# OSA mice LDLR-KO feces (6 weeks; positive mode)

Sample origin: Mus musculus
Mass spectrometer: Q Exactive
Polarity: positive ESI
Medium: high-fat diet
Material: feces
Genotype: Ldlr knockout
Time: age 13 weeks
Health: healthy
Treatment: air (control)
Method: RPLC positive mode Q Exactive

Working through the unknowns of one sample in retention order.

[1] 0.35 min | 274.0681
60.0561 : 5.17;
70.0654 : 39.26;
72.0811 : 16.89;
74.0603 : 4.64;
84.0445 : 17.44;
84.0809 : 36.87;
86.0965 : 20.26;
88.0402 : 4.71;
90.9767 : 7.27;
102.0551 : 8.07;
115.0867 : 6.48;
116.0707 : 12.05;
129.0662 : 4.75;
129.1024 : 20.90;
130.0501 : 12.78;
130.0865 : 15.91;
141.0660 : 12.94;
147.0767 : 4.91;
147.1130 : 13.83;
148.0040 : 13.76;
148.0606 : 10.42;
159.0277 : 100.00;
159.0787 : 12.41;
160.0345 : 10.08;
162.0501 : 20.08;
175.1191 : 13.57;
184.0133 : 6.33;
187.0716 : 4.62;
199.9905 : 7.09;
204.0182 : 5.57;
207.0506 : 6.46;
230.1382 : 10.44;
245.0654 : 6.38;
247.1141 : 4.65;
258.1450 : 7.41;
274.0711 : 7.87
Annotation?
Low-mass fragments fit 130.0501 C5H8NO3+, 116.0707 C5H10NO2+, 115.0867 C5H11N2O+, 102.0551 C4H8NO2+, 86.0965 C5H12N+, 84.0809 C5H10N+, 84.0445 C4H6NO+, 72.0811 C4H10N+, 70.0654 C4H8N+. Possible markers: 86.0965 (leucine or isoleucine immonium), 84.0809 (lysine or pipecolate immonium), 84.0445 (glutamate or glutamine fragment). No confident formula. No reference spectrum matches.

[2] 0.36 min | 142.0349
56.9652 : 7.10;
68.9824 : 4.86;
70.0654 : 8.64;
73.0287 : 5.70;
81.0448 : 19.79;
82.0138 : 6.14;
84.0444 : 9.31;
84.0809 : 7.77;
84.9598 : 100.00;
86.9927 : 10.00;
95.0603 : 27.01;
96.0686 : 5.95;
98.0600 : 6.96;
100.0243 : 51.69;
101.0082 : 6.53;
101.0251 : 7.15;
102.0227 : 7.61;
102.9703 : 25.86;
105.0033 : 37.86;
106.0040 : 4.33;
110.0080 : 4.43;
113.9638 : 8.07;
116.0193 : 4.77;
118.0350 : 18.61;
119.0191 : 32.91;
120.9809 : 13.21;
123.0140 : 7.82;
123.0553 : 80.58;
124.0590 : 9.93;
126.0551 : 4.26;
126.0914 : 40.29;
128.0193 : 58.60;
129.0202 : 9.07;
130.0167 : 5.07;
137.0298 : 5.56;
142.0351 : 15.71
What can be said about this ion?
Neutral losses: C2H2O to 100.0243. Low-mass fragments fit 73.0287 C3H5O2+. No confident formula. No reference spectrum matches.

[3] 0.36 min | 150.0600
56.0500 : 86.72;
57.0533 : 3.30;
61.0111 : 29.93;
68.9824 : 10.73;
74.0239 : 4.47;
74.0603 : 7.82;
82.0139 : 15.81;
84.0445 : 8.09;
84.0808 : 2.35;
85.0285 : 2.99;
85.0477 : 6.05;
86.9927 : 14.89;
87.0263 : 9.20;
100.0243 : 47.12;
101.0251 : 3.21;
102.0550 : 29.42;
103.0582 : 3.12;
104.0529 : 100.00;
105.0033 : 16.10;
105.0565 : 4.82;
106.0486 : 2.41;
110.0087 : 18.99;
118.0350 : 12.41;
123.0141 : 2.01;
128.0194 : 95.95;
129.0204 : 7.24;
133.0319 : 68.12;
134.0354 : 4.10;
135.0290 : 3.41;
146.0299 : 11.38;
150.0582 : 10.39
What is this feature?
Neutral losses: CH4O to 118.0350, C2H7N to 105.0033. Low-mass fragments fit 102.0550 C4H8NO2+, 74.0603 C3H8NO+, 56.0500 C3H6N+. No confident formula. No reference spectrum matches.

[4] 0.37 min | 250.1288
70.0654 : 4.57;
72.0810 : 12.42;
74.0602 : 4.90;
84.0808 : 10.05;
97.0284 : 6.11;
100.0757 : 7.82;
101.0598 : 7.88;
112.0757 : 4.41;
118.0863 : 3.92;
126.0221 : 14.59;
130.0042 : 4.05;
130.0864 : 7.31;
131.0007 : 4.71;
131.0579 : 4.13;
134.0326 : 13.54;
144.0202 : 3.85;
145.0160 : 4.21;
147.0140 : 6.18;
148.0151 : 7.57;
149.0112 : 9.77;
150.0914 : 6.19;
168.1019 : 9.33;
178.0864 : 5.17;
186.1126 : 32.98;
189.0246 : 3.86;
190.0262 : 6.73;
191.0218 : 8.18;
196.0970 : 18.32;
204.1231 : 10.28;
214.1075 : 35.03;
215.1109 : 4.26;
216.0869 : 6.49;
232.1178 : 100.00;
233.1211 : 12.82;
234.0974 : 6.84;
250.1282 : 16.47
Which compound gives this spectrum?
C10H20NO6+; most likely C10H19NO6 as [M+H]+. No structure assigned.
Chance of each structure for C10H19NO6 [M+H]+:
  CC(C)C(NCC1(O)OCC(O)C1O)C(=O)O (in silico) 12%
  CC(C)C(NCC(=O)C(O)C(O)CO)C(=O)O 8%
  none of these 80%
Annotated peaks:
  m/z 70.0654 C4H8N+
  m/z 72.0810 C4H10N+
  m/z 74.0602 C3H8NO+
  m/z 84.0808 C5H10N+
  m/z 97.0284 C5H5O2+
  m/z 100.0757 C5H10NO+
  m/z 101.0598 C5H9O2+
  m/z 112.0757 C6H10NO+
  m/z 130.0864 C6H12NO2+
  m/z 150.0914 C9H12NO+
  m/z 168.1019 C9H14NO2+
  m/z 178.0864 C10H12NO2+
  m/z 186.1126 C9H16NO3+
  m/z 196.0970 C10H14NO3+
  m/z 204.1231 C9H18NO4+
  m/z 214.1075 C10H16NO4+
  m/z 216.0869 C9H14NO5+
  m/z 232.1178 C10H18NO5+
  m/z 234.0974 C9H16NO6+
  m/z 250.1282 C10H20NO6+ precursor

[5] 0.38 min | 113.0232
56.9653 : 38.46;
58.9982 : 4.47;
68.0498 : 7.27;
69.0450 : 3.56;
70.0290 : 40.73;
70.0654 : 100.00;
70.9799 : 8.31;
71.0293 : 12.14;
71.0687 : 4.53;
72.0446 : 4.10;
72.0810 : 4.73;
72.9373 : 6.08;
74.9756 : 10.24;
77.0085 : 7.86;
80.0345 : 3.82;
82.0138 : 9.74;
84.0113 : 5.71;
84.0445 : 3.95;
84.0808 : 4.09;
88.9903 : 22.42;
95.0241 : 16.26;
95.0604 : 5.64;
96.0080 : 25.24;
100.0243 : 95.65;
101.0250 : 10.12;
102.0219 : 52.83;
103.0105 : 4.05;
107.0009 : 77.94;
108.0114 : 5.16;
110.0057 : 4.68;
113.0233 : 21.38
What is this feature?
No confident formula. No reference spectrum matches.

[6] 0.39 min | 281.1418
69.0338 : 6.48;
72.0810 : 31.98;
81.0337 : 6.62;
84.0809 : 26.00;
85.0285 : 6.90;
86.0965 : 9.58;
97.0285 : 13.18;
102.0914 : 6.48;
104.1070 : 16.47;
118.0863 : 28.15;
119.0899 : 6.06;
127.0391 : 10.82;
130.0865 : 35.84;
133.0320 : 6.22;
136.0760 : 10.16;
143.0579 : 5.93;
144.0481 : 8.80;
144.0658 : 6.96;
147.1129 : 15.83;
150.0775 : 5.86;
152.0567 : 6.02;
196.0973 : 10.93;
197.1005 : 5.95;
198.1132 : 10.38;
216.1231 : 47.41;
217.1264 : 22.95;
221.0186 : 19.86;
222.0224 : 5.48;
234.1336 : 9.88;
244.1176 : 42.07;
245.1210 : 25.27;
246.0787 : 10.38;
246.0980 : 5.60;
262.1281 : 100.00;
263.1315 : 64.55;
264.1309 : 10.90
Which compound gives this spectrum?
Neutral losses: H2O to 263.1315, 2 H2O to 245.1210. Low-mass fragments fit 86.0965 C5H12N+, 84.0809 C5H10N+, 72.0810 C4H10N+. Possible markers: 84.0809 (lysine or pipecolate immonium). No confident formula. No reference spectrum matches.

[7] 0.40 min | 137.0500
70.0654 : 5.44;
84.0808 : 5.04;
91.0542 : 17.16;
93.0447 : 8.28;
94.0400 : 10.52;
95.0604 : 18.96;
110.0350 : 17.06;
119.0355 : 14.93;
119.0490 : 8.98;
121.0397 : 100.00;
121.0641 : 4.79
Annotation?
No confident formula. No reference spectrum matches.

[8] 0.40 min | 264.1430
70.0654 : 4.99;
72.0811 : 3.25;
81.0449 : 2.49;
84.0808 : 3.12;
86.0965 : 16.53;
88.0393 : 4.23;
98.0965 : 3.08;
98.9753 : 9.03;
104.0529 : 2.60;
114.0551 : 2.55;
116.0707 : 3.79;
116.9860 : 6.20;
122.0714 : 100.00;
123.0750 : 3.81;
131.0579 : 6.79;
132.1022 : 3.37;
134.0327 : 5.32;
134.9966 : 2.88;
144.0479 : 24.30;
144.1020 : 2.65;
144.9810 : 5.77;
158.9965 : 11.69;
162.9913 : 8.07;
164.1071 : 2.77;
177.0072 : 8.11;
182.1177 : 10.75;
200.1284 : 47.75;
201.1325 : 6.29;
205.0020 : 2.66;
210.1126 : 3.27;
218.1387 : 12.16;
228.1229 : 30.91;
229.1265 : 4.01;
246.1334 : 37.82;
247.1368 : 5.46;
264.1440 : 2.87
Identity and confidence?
Tentative composition C11H22NO6+.
Annotated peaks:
  m/z 70.0654 C4H8N+
  m/z 86.0965 C5H12N+
  m/z 88.0393 C3H6NO2+
  m/z 182.1177 C10H16NO2+
  m/z 200.1284 C10H18NO3+
  m/z 218.1387 C10H20NO4+
  m/z 228.1229 C11H18NO4+
  m/z 246.1334 C11H20NO5+
  m/z 264.1440 C11H22NO6+ precursor

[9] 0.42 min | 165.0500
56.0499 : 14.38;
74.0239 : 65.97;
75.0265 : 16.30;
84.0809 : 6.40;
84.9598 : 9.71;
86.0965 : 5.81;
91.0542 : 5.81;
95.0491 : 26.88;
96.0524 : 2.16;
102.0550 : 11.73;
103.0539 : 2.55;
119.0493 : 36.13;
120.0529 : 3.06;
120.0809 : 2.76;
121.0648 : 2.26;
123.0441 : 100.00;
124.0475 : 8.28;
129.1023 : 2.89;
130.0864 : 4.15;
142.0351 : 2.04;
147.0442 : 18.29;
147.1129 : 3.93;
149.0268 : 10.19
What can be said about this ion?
Low-mass fragments fit 102.0550 C4H8NO2+, 91.0542 C7H7+, 74.0239 C2H4NO2+. No confident formula. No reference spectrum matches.

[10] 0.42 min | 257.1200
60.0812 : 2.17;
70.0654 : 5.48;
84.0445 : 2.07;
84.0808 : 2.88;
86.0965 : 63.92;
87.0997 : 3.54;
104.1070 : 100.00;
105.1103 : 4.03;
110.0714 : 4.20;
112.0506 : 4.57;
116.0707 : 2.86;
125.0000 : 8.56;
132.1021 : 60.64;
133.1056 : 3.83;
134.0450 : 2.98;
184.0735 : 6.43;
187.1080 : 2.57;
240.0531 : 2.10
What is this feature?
Low-mass fragments fit 104.1070 C5H14NO+. Possible markers: 104.1070 (choline). No confident formula. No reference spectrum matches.

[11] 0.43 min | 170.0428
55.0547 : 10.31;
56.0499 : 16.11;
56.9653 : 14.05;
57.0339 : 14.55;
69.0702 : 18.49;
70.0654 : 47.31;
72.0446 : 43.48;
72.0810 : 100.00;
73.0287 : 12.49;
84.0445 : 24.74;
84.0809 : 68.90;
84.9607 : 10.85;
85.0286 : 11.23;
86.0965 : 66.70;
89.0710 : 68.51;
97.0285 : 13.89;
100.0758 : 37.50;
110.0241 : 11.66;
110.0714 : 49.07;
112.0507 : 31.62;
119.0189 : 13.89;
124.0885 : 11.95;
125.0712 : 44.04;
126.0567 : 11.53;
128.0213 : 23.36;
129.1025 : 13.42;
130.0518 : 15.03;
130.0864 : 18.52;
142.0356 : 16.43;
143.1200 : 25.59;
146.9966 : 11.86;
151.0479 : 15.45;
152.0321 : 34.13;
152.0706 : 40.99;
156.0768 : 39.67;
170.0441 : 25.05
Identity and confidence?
Tentative composition C5H9NNaO4+. This scan alone may not settle the call. Much of the strong signal is not assigned to this ion.

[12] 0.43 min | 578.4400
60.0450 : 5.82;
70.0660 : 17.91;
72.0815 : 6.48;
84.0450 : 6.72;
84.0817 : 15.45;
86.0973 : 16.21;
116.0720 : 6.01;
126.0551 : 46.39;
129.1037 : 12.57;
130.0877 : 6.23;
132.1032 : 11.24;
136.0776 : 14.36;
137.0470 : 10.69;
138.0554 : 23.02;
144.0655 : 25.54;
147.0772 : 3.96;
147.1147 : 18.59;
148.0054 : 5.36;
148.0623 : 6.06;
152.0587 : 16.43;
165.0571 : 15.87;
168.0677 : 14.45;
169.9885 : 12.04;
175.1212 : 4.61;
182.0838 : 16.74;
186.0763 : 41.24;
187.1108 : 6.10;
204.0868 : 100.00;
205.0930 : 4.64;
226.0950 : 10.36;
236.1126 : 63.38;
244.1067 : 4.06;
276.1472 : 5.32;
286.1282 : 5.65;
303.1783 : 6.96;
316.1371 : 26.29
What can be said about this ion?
Low-mass fragments fit 144.0655 C6H10NO3+, 132.1032 C6H14NO2+, 86.0973 C5H12N+, 84.0817 C5H10N+, 84.0450 C4H6NO+, 72.0815 C4H10N+, 70.0660 C4H8N+, 60.0450 C2H6NO+. Possible markers: 86.0973 (leucine or isoleucine immonium), 84.0817 (lysine or pipecolate immonium), 70.0660 (proline immonium). No confident formula. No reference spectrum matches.

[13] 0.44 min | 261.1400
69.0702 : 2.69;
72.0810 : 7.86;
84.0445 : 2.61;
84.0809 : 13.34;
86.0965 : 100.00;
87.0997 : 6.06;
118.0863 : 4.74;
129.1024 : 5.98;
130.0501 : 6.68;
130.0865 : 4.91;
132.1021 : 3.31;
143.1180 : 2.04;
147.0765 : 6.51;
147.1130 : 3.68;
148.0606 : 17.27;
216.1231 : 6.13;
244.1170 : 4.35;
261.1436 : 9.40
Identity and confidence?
Low-mass fragments fit 86.0965 C5H12N+, 84.0809 C5H10N+, 72.0810 C4H10N+. Possible markers: 86.0965 (leucine or isoleucine immonium). Tentative formulas, best first: C15H21N2S+ (score 0.21, explains 39%). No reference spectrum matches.

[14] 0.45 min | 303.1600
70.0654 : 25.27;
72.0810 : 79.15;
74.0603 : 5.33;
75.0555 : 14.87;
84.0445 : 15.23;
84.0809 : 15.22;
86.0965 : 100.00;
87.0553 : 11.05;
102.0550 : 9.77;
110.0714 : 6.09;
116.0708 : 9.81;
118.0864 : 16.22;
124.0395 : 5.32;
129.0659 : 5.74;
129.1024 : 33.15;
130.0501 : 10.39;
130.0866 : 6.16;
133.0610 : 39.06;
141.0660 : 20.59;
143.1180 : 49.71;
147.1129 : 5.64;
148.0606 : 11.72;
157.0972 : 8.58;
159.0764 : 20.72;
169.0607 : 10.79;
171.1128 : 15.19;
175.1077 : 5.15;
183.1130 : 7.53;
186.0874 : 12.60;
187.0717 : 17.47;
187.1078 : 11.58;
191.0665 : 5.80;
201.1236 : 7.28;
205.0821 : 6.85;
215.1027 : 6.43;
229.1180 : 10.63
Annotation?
Low-mass fragments fit 118.0864 C5H12NO2+, 116.0708 C5H10NO2+, 102.0550 C4H8NO2+, 87.0553 C3H7N2O+, 86.0965 C5H12N+, 84.0809 C5H10N+, 84.0445 C4H6NO+, 75.0555 C2H7N2O+, 74.0603 C3H8NO+, 72.0810 C4H10N+, 70.0654 C4H8N+. Possible markers: 86.0965 (leucine or isoleucine immonium), 84.0809 (lysine or pipecolate immonium), 84.0445 (glutamate or glutamine fragment). No confident formula. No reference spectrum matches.

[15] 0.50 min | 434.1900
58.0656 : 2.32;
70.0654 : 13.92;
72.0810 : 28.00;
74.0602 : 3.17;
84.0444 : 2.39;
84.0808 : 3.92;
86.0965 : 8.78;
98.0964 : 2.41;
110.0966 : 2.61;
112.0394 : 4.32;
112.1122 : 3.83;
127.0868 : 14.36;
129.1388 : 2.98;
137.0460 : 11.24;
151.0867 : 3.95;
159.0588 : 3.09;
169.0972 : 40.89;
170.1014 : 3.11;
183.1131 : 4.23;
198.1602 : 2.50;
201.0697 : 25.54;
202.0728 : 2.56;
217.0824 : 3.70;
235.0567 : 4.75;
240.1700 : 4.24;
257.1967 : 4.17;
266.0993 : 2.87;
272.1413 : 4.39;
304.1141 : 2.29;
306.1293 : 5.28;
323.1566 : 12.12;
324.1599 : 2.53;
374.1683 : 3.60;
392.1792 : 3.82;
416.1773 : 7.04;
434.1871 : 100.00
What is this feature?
C17H32N5O4S2+; most likely C17H31N5O4S2 as [M+H]+. No structure assigned. This scan alone may not settle the call.
Annotated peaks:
  m/z 58.0656 C3H8N+
  m/z 70.0654 C4H8N+
  m/z 72.0810 C4H10N+
  m/z 74.0602 C3H8NO+
  m/z 84.0444 C4H6NO+
  m/z 84.0808 C5H10N+
  m/z 86.0965 C5H12N+
  m/z 98.0964 C6H12N+
  m/z 110.0966 C7H12N+
  m/z 112.0394 C5H6NO2+
  m/z 112.1122 C7H14N+
  m/z 127.0868 C6H11N2O+
  m/z 129.1388 C7H17N2+
  m/z 151.0867 C8H11N2O+
  m/z 159.0588 C6H11N2OS+
  m/z 169.0972 C8H13N2O2+
  m/z 183.1131 C9H15N2O2+
  m/z 198.1602 C10H20N3O+
  m/z 217.0824 C9H17N2S2+
  m/z 240.1700 C12H22N3O2+
  m/z 257.1967 C12H25N4O2+
  m/z 266.0993 C9H20N3O2S2+
  m/z 304.1141 C12H22N3O2S2+
  m/z 323.1566 C12H27N4O2S2+
  m/z 374.1683 C15H28N5O2S2+
  m/z 392.1792 C15H30N5O3S2+
  m/z 416.1773 C17H30N5O3S2+
  m/z 434.1871 C17H32N5O4S2+ precursor

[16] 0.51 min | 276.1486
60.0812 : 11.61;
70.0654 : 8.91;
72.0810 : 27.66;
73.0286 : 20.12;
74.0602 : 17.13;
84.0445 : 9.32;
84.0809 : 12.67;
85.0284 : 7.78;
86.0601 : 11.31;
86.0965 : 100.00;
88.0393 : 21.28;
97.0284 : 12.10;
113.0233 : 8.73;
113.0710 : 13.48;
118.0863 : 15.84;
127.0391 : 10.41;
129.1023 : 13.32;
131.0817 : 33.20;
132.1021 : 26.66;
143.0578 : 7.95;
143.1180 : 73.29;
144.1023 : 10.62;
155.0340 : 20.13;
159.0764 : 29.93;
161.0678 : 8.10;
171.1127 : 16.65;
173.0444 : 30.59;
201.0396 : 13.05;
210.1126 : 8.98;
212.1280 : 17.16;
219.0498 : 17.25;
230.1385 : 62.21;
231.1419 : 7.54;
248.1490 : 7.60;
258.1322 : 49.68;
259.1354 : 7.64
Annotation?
Low-mass fragments fit 118.0863 C5H12NO2+, 113.0710 C5H9N2O+, 88.0393 C3H6NO2+, 86.0965 C5H12N+, 86.0601 C4H8NO+, 85.0284 C4H5O2+, 84.0809 C5H10N+, 84.0445 C4H6NO+, 74.0602 C3H8NO+, 73.0286 C3H5O2+, 72.0810 C4H10N+, 70.0654 C4H8N+, 60.0812 C3H10N+. Possible markers: 86.0965 (leucine or isoleucine immonium). No confident formula. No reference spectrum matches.
